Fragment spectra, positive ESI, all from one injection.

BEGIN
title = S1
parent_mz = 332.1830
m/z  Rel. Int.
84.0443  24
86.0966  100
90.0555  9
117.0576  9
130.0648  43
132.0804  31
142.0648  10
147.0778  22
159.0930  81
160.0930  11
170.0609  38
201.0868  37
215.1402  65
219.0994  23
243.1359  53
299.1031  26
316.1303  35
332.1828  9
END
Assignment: Fragment formulas: 243.1359 C11H19N2O4+, 215.1402 C10H19N2O3+, 170.0609 C11H8NO+, 159.0930 C10H11N2+, 130.0648 C9H8N+, 86.0966 C5H12N+. Likely formula C14H25N3O6 ([M+H]+, ion C14H26N3O6+). It comes off at 0.6 min.
Possible structures for C14H25N3O6 [M+H]+ (probability): Ile-Glu-Ala, CCC(C)C(N)C(=O)NC(CCC(=O)O)C(=O)NC(C)C(=O)O 0.31; something else 0.69

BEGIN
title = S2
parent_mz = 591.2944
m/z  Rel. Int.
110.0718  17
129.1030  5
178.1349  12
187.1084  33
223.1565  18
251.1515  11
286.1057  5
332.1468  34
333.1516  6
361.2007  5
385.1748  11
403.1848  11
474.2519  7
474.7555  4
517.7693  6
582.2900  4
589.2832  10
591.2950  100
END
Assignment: Unknown. It comes off at 0.7 min.

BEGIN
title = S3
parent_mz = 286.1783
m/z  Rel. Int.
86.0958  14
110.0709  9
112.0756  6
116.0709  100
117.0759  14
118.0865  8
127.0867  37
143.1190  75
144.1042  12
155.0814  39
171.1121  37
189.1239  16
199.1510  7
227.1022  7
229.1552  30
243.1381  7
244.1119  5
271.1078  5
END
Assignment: Peaks explained: 229.1552 C11H21N2O3+, 171.1121 C8H15N2O2+, 155.0814 C7H11N2O2+, 143.1190 C7H15N2O+, 127.0867 C6H11N2O+, 116.0709 C5H10NO2+. Likely formula C13H23N3O4 ([M+H]+, ion C13H24N3O4+). It comes off at 0.9 min.
Possible structures for C13H23N3O4 [M+H]+ (probability): Ile-Gly-Pro, CCC(C)C(N)C(=O)NCC(=O)N1CCCC1C(=O)O 0.13; CC(C)CC(N)C(=O)NCC(=O)N1CCCC1C(=O)O 0.09; Gly-Leu-Pro, CC(C)CC(NC(=O)CN)C(=O)N1CCCC1C(=O)O 0.03; something else 0.75

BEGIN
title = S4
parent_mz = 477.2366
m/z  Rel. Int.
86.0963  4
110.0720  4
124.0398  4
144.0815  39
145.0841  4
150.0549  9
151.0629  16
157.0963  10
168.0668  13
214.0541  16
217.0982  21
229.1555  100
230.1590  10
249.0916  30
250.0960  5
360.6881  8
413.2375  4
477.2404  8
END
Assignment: Likely formula C20H36N4O7S ([M+H]+, ion C20H37N4O7S+). Class: Polypeptides. This scan alone may not settle the call. It comes off at 1.5 min.
Possible structures for C20H36N4O7S [M+H]+ (probability): CCC(C)C(NC(=O)C1CCCN1C(=O)C(CCS(C)=O)NC(=O)C(N)C(C)O)C(=O)O (in silico) 0.07; CC(C)CC(NC(=O)C1CCCN1C(=O)C(CCS(C)=O)NC(=O)C(N)C(C)O)C(=O)O (in silico) 0.03; something else 0.90

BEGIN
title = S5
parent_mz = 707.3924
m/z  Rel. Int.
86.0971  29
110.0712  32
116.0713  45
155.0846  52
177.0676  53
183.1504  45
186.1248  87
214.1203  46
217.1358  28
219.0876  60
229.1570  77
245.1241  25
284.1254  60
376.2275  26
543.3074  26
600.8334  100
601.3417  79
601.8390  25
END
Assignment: Fragments with one fitting formula: 116.0713 C5H10NO2+, 86.0971 C5H12N+. Often a marker: 86.0971 (leucine or isoleucine immonium); isomers are possible. It comes off at 2.7 min.

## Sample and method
Organism: Escherichia coli
Mass spectrometer: maXis 4G
Study design: Bacterial isolates cultured from American Gut bloom samples on a plate were analysed by direct injection of untreated culture supernatant. The design is a survey of isolates with solvent and plate blanks, without a treatment comparison.
Preparation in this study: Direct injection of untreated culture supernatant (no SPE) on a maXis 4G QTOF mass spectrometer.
This injection: extract: untreated, no SPE; method: direct injection, maXis 4G; setting: American Gut bloom isolates; material: culture supernatant
Study: AMG Bloom Attack untreated supernatant
Accession: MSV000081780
